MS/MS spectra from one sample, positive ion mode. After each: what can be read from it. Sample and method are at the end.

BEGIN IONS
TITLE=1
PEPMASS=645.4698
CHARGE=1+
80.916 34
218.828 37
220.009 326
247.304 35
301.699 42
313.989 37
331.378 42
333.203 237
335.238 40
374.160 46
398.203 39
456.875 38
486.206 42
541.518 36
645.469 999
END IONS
Tentative composition C37H66NaO7+. A better scan would help confirm this. Eluted at 830 s.

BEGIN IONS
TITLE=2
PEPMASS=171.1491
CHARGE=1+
55.055 14
72.045 232 C3H6NO+ loss of C6H13N
83.086 47 C6H11+ loss of C3H8N2O
89.071 478 C3H9N2O+ loss of C6H10
100.112 98 C6H14N+ loss of C3H5NO
128.143 7
130.159 15
171.149 999 C9H19N2O+ precursor
END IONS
Ion C9H19N2O+, likely [M+H]+ of C9H18N2O; structure open. Eluted at 832 s.
Structure candidates for C9H18N2O [M+H]+, most likely first: 3-Cyclohexyl-1,1-dimethylurea, CN(C)C(=O)NC1CCCCC1: 28%; other: 72%

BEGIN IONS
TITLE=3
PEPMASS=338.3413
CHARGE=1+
55.055 70 C4H7+
57.071 169 C4H9+
67.055 62 C5H7+
69.071 256 C5H9+
71.086 133 C5H11+
81.070 151 C6H9+
83.086 286 C6H11+
85.102 84 C6H13+
95.086 160 C7H11+
97.065 61 C6H9O+
97.102 262 C7H13+
100.076 90 C5H10NO+
107.086 61 C8H11+
109.101 121 C8H13+
111.081 67 C7H11O+
111.117 152 C8H15+
114.092 94 C6H12NO+
121.101 114 C9H13+
123.117 69 C9H15+
125.096 58 C8H13O+
128.107 73 C7H14NO+
135.117 128 C10H15+
149.132 86 C11H17+
163.148 57 C12H19+
215.824 81
303.304 198 C22H39+ loss of H2O + NH3
321.315 262 C22H41O+ loss of NH3
338.341 999 C22H44NO+ precursor
END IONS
Ion C22H44NO+, likely [M+H]+ of C22H43NO; structure open. Likely class: Fatty Acyls. Eluted at 833 s.

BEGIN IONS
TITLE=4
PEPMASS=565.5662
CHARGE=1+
110.070 26
151.941 29
220.999 40
221.009 79
221.022 181
261.156 26
281.295 303 C18H37N2+
282.279 885 C18H36NO+
299.305 266
301.693 56
309.326 338
310.310 999 C20H40NO+
327.337 200 C20H43N2O+
374.980 33
376.006 26
436.415 31
507.081 35
550.016 28
565.566 304 C36H73N2O2+ precursor
END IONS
[M+H]+ of C36H72N2O2; probably N-[2-(hexadecanoylamino)ethyl]octadecanamide, CCCCCCCCCCCCCCCCCC(=O)NCCNC(=O)CCCCCCCCCCCCCCC or a near isomer. Eluted at 834 s.
Structure candidates for C36H72N2O2 [M+H]+, most likely first: N-[2-(hexadecanoylamino)ethyl]octadecanamide, CCCCCCCCCCCCCCCCCC(=O)NCCNC(=O)CCCCCCCCCCCCCCC: 72%; other: 28%

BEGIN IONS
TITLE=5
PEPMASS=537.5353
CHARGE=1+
87.893 18
220.985 95
221.002 34
221.013 56
221.023 41
241.778 21
253.986 19
281.295 266 C18H37N2+
282.279 999 C18H36NO+
299.305 253 C18H39N2O+
301.702 22
339.383 20
522.004 18
537.535 185 C34H69N2O2+ precursor
END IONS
[M+H]+ of C34H68N2O2; probably N-[2-(hexadecanoylamino)ethyl]hexadecanamide, CCCCCCCCCCCCCCCC(=O)NCCNC(=O)CCCCCCCCCCCCCCC or a near isomer. Likely class: Fatty Acyls. Eluted at 836 s.
Structure candidates for C34H68N2O2 [M+H]+, most likely first: N-[2-(hexadecanoylamino)ethyl]hexadecanamide, CCCCCCCCCCCCCCCC(=O)NCCNC(=O)CCCCCCCCCCCCCCC: 71%; 2-hexyl-N-[2-(2-hexyldecanoylamino)ethyl]decanamide, CCCCCCCCC(CCCCCC)C(=O)NCCNC(=O)C(CCCCCC)CCCCCCCC: 4%; other: 25%

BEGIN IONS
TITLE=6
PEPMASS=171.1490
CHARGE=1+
55.055 12
72.045 212 C3H6NO+ loss of C6H13N
83.086 53 C6H11+ loss of C3H8N2O
89.071 492 C3H9N2O+ loss of C6H10
100.112 96 C6H14N+ loss of C3H5NO
128.143 6
130.159 17
171.149 999 C9H19N2O+ precursor
END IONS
Ion C9H19N2O+, likely [M+H]+ of C9H18N2O; structure open. Eluted at 838 s.
Structure candidates for C9H18N2O [M+H]+, most likely first: 3-Cyclohexyl-1,1-dimethylurea, CN(C)C(=O)NC1CCCCC1: 28%; other: 72%

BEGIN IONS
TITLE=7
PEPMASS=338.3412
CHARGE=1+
55.055 59 C4H7+
57.071 155 C4H9+
67.055 58 C5H7+
69.071 207 C5H9+
71.086 128 C5H11+
81.070 128 C6H9+
83.086 254 C6H11+
85.102 72 C6H13+
95.086 164 C7H11+
97.065 66 C6H9O+
97.102 235 C7H13+
100.076 80 C5H10NO+
107.086 52 C8H11+
109.101 104 C8H13+
111.081 81 C7H11O+
111.117 138 C8H15+
114.092 83 C6H12NO+
121.101 93 C9H13+
123.117 63 C9H15+
125.096 51 C8H13O+
125.133 49 C9H17+
128.107 61 C7H14NO+
135.117 123 C10H15+
149.132 84 C11H17+
163.148 53 C12H19+
303.304 178 C22H39+ loss of H2O + NH3
321.315 254 C22H41O+ loss of NH3
338.341 999 C22H44NO+ precursor
END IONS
Ion C22H44NO+, likely [M+H]+ of C22H43NO; structure open. Likely class: Fatty Acyls. Eluted at 839 s.

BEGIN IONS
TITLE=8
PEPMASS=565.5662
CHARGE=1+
76.946 28
96.894 31
135.832 31
158.120 32
194.832 36
233.737 30
281.295 292 C18H37N2+
282.279 999 C18H36NO+
299.305 279 C18H39N2O+
301.684 43
301.702 65
309.326 234 C20H41N2+
310.310 957 C20H40NO+
327.336 203
470.257 38
565.565 337 C36H73N2O2+ precursor
END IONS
[M+H]+ of C36H72N2O2; probably N-[2-(hexadecanoylamino)ethyl]octadecanamide, CCCCCCCCCCCCCCCCCC(=O)NCCNC(=O)CCCCCCCCCCCCCCC or a near isomer. Likely class: Fatty Acyls. Eluted at 840 s.
Structure candidates for C36H72N2O2 [M+H]+, most likely first: N-[2-(hexadecanoylamino)ethyl]octadecanamide, CCCCCCCCCCCCCCCCCC(=O)NCCNC(=O)CCCCCCCCCCCCCCC: 73%; other: 27%

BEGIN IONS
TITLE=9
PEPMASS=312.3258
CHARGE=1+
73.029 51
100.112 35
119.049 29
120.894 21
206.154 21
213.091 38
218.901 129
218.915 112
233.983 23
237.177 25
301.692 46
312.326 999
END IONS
Tentative composition C20H42NO+. A better scan would help confirm this. Eluted at 840 s.

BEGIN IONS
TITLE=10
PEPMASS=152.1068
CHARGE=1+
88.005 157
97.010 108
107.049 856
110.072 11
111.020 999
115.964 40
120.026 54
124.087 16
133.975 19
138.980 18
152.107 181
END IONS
Tentative composition C9H14NO+. Some main peaks are unassigned, so the spectrum may be mixed. Eluted at 841 s.

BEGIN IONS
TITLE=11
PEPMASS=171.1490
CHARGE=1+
55.055 13
72.045 237 C3H6NO+ loss of C6H13N
83.086 55 C6H11+ loss of C3H8N2O
89.071 495 C3H9N2O+ loss of C6H10
100.112 96 C6H14N+ loss of C3H5NO
128.143 5
130.159 17
139.951 5
171.149 999 C9H19N2O+ precursor
END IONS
Ion C9H19N2O+, likely [M+H]+ of C9H18N2O; structure open. Eluted at 844 s.
Structure candidates for C9H18N2O [M+H]+, most likely first: 3-Cyclohexyl-1,1-dimethylurea, CN(C)C(=O)NC1CCCCC1: 28%; other: 72%

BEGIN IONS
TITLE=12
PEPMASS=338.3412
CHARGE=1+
55.055 54 C4H7+
57.071 144 C4H9+
67.055 47 C5H7+
69.071 204 C5H9+
71.086 116 C5H11+
81.070 118 C6H9+
83.086 247 C6H11+
85.102 68 C6H13+
95.086 142 C7H11+
97.065 72 C6H9O+
97.102 231 C7H13+
100.076 77 C5H10NO+
107.086 50 C8H11+
109.101 101 C8H13+
111.081 58 C7H11O+
111.117 131 C8H15+
114.092 85 C6H12NO+
121.101 97 C9H13+
123.117 55 C9H15+
125.096 53 C8H13O+
125.133 47 C9H17+
128.107 57 C7H14NO+
135.117 121 C10H15+
149.132 94 C11H17+
163.148 48 C12H19+
303.304 178 C22H39+ loss of H2O + NH3
321.315 256 C22H41O+ loss of NH3
338.341 999 C22H44NO+ precursor
END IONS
Ion C22H44NO+, likely [M+H]+ of C22H43NO; structure open. Likely class: Fatty Acyls. Eluted at 844 s.

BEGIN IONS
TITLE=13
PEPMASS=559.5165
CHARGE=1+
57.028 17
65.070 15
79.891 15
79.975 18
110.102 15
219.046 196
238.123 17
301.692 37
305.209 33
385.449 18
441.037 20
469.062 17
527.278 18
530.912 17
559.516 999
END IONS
The ion is C34H68N2NaO2+. This ion alone may not settle the call. Eluted at 845 s.

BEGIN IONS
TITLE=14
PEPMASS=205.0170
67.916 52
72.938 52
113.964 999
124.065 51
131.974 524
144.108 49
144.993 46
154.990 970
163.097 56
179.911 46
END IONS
Probably not a sample metabolite as such: iron adduct ion, FeC7H9N4+. Eluted at 845 s.

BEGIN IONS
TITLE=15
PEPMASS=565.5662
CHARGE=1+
177.812 36
220.966 37
220.983 166
221.000 100
221.011 128
221.021 68
281.295 276 C18H37N2+
282.279 944 C18H36NO+
299.305 241 C18H39N2O+
301.692 56
309.326 325 C20H41N2+
310.310 999 C20H40NO+
325.686 35
327.337 281 C20H43N2O+
450.101 37
565.571 277 C36H73N2O2+ precursor
END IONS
[M+H]+ of C36H72N2O2; probably N-[2-(hexadecanoylamino)ethyl]octadecanamide, CCCCCCCCCCCCCCCCCC(=O)NCCNC(=O)CCCCCCCCCCCCCCC or a near isomer. Eluted at 845 s.
Structure candidates for C36H72N2O2 [M+H]+, most likely first: N-[2-(hexadecanoylamino)ethyl]octadecanamide, CCCCCCCCCCCCCCCCCC(=O)NCCNC(=O)CCCCCCCCCCCCCCC: 72%; other: 28%

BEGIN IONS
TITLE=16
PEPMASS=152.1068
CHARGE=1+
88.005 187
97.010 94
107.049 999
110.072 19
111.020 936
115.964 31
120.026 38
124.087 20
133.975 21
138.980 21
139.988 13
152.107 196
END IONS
Tentative composition C9H14NO+. Eluted at 847 s.

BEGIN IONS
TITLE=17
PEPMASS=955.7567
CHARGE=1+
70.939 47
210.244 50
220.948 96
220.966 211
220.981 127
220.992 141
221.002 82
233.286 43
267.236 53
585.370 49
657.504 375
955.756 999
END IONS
Tentative composition C57H104NaO9+. Eluted at 849 s.

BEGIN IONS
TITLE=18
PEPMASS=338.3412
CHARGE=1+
55.055 69 C4H7+
57.071 150 C4H9+
67.055 59 C5H7+
69.071 223 C5H9+
71.086 122 C5H11+
81.070 143 C6H9+
83.086 276 C6H11+
85.102 75 C6H13+
95.086 176 C7H11+
97.065 71 C6H9O+
97.102 252 C7H13+
100.076 87 C5H10NO+
107.086 54 C8H11+
109.101 100 C8H13+
111.081 57 C7H11O+
111.117 117 C8H15+
114.092 97 C6H12NO+
121.101 102 C9H13+
123.117 56 C9H15+
125.096 50 C8H13O+
128.107 74 C7H14NO+
135.117 124 C10H15+
149.132 90 C11H17+
163.148 56 C12H19+
256.263 51 C16H34NO+ loss of C6H10
303.304 175 C22H39+ loss of H2O + NH3
321.315 252 C22H41O+ loss of NH3
338.341 999 C22H44NO+ precursor
END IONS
Ion C22H44NO+, likely [M+H]+ of C22H43NO; structure open. Likely class: Fatty Acyls. Eluted at 850 s.

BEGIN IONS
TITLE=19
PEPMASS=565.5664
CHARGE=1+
57.939 42
67.081 47
155.150 48
281.294 345
282.279 999 C18H36NO+
299.305 320
301.681 73
301.699 113
309.327 339 C20H41N2+
310.310 985 C20H40NO+
327.337 292 C20H43N2O+
565.565 383 C36H73N2O2+ precursor
END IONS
[M+H]+ of C36H72N2O2; probably N-[2-(hexadecanoylamino)ethyl]octadecanamide, CCCCCCCCCCCCCCCCCC(=O)NCCNC(=O)CCCCCCCCCCCCCCC or a near isomer. Eluted at 851 s.
Structure candidates for C36H72N2O2 [M+H]+, most likely first: N-[2-(hexadecanoylamino)ethyl]octadecanamide, CCCCCCCCCCCCCCCCCC(=O)NCCNC(=O)CCCCCCCCCCCCCCC: 73%; other: 27%

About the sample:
Species named by the depositors: Synechococcus and Environmental
Instrument: Q-Exactive HF
Preparation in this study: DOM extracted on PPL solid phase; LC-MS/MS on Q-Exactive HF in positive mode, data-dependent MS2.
Method: Q-Exactive HF, positive mode, MS2
Project: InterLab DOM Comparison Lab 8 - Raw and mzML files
